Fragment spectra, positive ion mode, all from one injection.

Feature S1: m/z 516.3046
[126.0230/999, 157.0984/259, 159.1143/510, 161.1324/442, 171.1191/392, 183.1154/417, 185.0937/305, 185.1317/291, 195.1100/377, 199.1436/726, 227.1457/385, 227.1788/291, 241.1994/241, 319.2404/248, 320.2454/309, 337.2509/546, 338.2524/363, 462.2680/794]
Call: Neutral losses: 3 H2O to 462.2680. Fragment formulas: 462.2680 C26H40NO4S+, 337.2509 C24H33O+, 183.1154 C14H15+, 171.1191 C10H19S+, 161.1324 C12H17+, 126.0230 C2H8NO3S+. [M+H]+ of C26H45NO7S; probably Taurocholic acid, CC(CCC(=O)NCCS(=O)(=O)O)C1CCC2C3C(O)CC4CC(O)CCC4(C)C3CC(O)C12C or a near isomer. Observed at 4.1 min.

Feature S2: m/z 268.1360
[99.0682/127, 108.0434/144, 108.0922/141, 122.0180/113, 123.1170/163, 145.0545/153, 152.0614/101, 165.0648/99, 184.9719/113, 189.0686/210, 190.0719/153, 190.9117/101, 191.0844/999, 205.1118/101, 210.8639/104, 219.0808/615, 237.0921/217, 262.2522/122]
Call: Neutral losses: CH5N to 237.0921. Fragment formulas: 219.0808 C16H11O+, 191.0844 C15H11+. Tentatively apomorphine, CN1CCc2cccc3c2C1Cc1ccc(O)c(O)c1-3 or a related isomer (C17H17NO2, [M+H]+). Observed at 3.1 min.
Chance of each structure for C17H17NO2 [M+H]+: apomorphine, CN1CCc2cccc3c2C1Cc1ccc(O)c(O)c1-3, p=0.26; CN1CCc2ccc(O)c3c2C1Cc1ccc(O)cc1-3, p=0.04; CN1CCc2cc(O)c(O)c3c2C1Cc1ccccc1-3, p=0.04; something else, p=0.66

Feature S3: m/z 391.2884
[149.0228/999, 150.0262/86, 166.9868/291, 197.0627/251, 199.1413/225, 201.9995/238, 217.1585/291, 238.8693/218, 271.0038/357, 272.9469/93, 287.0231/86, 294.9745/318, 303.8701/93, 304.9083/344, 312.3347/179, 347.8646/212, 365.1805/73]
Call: Tentative composition C24H39O4+. This scan alone may not settle the call. Some main peaks are unassigned, so the spectrum may be mixed. Observed at 0.9 min.

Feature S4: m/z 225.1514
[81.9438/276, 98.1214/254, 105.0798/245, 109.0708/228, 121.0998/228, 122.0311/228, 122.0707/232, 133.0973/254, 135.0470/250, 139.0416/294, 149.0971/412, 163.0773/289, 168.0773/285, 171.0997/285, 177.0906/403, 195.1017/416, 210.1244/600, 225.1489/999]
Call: Tentative composition C13H21O3+. This scan alone may not settle the call. Some main peaks are unassigned, so the spectrum may be mixed. Observed at 4.7 min.

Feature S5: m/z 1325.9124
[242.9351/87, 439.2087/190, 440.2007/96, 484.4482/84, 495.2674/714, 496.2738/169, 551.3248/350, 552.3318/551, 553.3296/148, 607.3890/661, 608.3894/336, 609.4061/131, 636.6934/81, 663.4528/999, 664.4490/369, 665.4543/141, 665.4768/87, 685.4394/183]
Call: Tentative composition C84H127O8P2+. Another ion of the same compound would help confirm this. Some main peaks are unassigned, so the spectrum may be mixed. Observed at 7.2 min.

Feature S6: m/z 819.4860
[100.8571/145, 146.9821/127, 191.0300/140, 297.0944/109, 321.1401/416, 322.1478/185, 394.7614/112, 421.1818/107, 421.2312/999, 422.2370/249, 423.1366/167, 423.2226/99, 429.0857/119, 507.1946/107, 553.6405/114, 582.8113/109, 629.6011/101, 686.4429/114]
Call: Tentative composition C36H78NaO14P2+. This scan alone may not settle the call. Observed at 6.0 min.
Chance of each structure for C18H39O7P [2M+Na]+: Tri(butoxyethyl)phosphate, CCCCOCCOP(=O)(OCCOCCCC)OCCOCCCC, p=0.30; something else, p=0.70

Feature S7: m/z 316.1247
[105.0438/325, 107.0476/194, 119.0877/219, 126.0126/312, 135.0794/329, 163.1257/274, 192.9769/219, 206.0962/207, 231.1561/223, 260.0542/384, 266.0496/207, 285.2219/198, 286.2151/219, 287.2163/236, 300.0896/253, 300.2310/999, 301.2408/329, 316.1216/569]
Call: Tentative composition C17H19ClN3O+. This scan alone may not settle the call. Observed at 7.8 min.

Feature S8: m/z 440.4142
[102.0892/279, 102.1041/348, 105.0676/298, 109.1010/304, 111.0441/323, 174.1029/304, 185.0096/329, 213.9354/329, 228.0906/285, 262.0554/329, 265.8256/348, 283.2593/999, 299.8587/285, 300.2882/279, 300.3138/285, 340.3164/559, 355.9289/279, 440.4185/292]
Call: Tentative composition C27H54NO3+. This scan alone may not settle the call. Some main peaks are unassigned, so the spectrum may be mixed. Observed at 6.0 min.

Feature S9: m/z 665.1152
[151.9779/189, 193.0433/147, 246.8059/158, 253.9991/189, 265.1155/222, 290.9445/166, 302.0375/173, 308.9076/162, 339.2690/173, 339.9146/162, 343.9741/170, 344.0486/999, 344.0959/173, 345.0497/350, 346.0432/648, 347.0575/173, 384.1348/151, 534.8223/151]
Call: Tentative composition C32H32Cl2N2NaO4S2+. Another ion of the same compound would help confirm this. Observed at 4.8 min.

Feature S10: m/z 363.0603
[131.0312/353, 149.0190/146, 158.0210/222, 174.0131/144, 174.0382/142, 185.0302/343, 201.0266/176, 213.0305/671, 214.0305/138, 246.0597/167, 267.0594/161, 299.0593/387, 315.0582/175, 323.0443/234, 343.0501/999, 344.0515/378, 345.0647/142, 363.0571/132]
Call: Neutral losses: HF to 343.0501. Fragments: 343.0501 C15H8F5N2O2+, 267.0594 C12H9F6+, 185.0302 C8H4F3N2+, 158.0210 C7H3F3N+. Tentatively O=c1[nH]c2cc(C(F)(F)F)ccc2n1-c1cc(C(F)(F)F)ccc1O (C15H8F6N2O2, [M+H]+). Observed at 5.1 min.
Chance of each structure for C15H8F6N2O2 [M+H]+: O=c1[nH]c2cc(C(F)(F)F)ccc2n1-c1cc(C(F)(F)F)ccc1O, p=0.56; something else, p=0.44

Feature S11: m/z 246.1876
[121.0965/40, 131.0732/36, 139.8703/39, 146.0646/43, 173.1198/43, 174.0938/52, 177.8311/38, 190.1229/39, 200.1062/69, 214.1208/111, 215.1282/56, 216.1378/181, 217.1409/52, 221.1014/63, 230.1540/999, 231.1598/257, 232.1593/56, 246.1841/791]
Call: Fragment formulas: 230.1540 C15H20NO+, 216.1378 C14H18NO+. Ion C16H24NO+, likely [M+H]+ of C16H23NO; structure open. Observed at 6.5 min.
Chance of each structure for C16H23NO [M+H]+: 5,7-ditert-butyl-2-methyl-1,3-benzoxazole, Cc1nc2cc(C(C)(C)C)cc(C(C)(C)C)c2o1, p=0.33; 6,8-ditert-butyl-2H-pyrano[2,3-c]pyridine, CC(C)(C)c1cc2c(c(C(C)(C)C)n1)OCC=C2, p=0.04; something else, p=0.63

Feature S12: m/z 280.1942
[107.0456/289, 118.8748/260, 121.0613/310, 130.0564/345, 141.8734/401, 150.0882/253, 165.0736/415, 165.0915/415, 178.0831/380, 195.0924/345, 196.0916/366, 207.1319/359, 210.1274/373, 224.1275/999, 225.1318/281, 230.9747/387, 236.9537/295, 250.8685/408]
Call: Tentative composition C16H26NO3+. This scan alone may not settle the call. Some main peaks are unassigned, so the spectrum may be mixed. Observed at 5.8 min.

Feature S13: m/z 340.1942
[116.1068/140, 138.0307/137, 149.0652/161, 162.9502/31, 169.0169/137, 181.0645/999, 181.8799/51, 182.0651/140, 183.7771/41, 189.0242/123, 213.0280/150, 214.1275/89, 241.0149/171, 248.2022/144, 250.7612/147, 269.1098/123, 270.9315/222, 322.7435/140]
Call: Tentative composition C21H26NO3+. This scan alone may not settle the call. Observed at 4.1 min.

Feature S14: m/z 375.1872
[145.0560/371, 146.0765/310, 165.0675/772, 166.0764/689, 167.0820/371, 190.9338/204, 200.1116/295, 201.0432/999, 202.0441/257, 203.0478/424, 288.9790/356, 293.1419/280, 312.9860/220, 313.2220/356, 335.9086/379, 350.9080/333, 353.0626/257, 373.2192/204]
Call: The ion is C21H28ClN2O2+. Observed at 4.2 min.

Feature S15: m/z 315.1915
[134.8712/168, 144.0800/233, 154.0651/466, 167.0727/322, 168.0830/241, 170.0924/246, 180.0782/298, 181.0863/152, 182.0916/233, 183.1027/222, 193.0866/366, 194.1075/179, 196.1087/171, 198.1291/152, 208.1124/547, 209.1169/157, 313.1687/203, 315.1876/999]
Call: Peaks explained: 180.0782 C13H10N+, 168.0830 C9H14NS+, 154.0651 C11H8N+, 144.0800 C10H10N+. Tentatively pergolide, CCCN1CC(CSC)CC2c3cccc4[nH]cc(c34)CC21 (C19H26N2S, [M+H]+). Likely class: Quinolines and derivatives. Observed at 3.9 min.
Chance of each structure for C19H26N2S [M+H]+: pergolide, CCCN1CC(CSC)CC2c3cccc4[nH]cc(c34)CC21, p=0.56; CCCN1CC(C)CC2c3cccc4[nH]c(SC)c(c34)CC21, p=0.06; CCCN1CC(C)CC2c3cccc4[nH]c(CS)c(c34)CC21, p=0.05; something else, p=0.33

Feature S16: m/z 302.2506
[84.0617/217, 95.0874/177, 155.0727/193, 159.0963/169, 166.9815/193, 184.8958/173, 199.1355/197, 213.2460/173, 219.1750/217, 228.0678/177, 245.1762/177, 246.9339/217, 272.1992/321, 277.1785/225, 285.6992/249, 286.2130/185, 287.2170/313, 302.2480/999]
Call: Tentative composition C20H32NO+. This scan alone may not settle the call. Some main peaks are unassigned, so the spectrum may be mixed. Observed at 7.6 min.

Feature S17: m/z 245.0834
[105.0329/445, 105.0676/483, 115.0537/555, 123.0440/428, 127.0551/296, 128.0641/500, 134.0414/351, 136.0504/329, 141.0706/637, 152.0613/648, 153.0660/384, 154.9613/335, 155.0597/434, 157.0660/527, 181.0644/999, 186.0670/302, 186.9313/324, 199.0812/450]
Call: Neutral losses: CH2O2 + H2O to 181.0644. Assigned ions: 181.0644 C13H9O+, 157.0660 C11H9O+, 141.0706 C11H9+, 115.0537 C9H7+. Tentative composition C14H13O4+. Observed at 3.6 min.

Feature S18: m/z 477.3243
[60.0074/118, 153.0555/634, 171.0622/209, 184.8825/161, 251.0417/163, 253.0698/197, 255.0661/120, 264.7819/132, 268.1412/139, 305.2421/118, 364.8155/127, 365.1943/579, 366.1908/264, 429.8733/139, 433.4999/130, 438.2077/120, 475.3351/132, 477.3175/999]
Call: Tentative composition C26H46NaO6+. This scan alone may not settle the call. Observed at 7.9 min.

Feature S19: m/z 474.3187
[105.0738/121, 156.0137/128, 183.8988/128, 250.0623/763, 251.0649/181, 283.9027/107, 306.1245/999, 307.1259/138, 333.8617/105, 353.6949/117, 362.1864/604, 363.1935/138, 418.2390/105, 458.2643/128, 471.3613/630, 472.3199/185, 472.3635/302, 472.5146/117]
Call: Tentative composition C28H45NO3P+. This scan alone may not settle the call. Observed at 7.4 min.

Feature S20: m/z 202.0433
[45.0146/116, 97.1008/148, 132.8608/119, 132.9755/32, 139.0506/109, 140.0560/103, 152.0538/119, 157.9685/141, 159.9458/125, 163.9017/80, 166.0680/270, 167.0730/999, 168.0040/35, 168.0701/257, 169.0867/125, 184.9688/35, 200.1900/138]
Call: The ion is C12H9ClN+. This scan alone may not settle the call. Some main peaks are unassigned, so the spectrum may be mixed. Observed at 3.4 min.

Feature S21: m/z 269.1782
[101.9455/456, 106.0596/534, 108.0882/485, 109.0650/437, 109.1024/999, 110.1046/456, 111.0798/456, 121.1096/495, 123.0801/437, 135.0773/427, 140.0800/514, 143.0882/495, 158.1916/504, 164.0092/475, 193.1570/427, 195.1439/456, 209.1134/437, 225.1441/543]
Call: Tentative composition C15H25O4+. This scan alone may not settle the call. Some main peaks are unassigned, so the spectrum may be mixed. Observed at 5.3 min.

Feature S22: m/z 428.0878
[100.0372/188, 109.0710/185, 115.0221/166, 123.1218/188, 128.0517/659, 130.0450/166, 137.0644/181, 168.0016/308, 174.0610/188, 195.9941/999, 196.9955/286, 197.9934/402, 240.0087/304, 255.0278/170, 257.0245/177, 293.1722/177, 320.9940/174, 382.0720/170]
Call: Fragment formulas: 320.9940 C15H10ClO4S+, 137.0644 C5H13O2S+, 100.0372 C4H6NO2+. Tentatively Cc1onc(-c2c(F)cccc2Cl)c1C(=O)NCC1NC(C(=O)O)C(C)(C)S1 (C18H19ClFN3O4S, [M+H]+). Observed at 4.0 min.
Chance of each structure for C18H19ClFN3O4S [M+H]+: Cc1onc(-c2c(F)cccc2Cl)c1C(=O)NCC1NC(C(=O)O)C(C)(C)S1, p=0.68; something else, p=0.32

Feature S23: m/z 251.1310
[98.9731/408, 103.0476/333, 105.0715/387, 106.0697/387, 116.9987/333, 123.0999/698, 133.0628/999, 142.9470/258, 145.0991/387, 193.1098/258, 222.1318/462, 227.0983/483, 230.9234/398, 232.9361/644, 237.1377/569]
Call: Neutral losses: C6H10O4 to 105.0715. Tentative composition C14H19O4+. This scan alone may not settle the call. Some main peaks are unassigned, so the spectrum may be mixed. Observed at 5.8 min.

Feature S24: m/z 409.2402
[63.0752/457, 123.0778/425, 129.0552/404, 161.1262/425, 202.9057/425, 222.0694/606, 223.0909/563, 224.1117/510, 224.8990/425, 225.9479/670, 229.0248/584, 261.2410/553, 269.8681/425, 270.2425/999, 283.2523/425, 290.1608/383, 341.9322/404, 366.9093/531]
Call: Tentative composition C24H34NaO4+. Another ion of the same compound would help confirm this. Some main peaks are unassigned, so the spectrum may be mixed. Observed at 5.7 min.

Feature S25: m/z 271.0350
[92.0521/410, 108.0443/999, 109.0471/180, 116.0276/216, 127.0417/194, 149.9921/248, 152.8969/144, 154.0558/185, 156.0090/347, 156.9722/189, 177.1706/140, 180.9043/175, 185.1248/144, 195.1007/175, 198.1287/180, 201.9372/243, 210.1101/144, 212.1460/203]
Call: Tentative composition C16H8NaO3+. Another ion of the same compound would help confirm this. Some main peaks are unassigned, so the spectrum may be mixed. Observed at 3.2 min.

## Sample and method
Mass spectrometer: maXis
Run type: standard
Extract: methanol
Dose: 10 µM
Study: NIH Pharmacologically Active Library
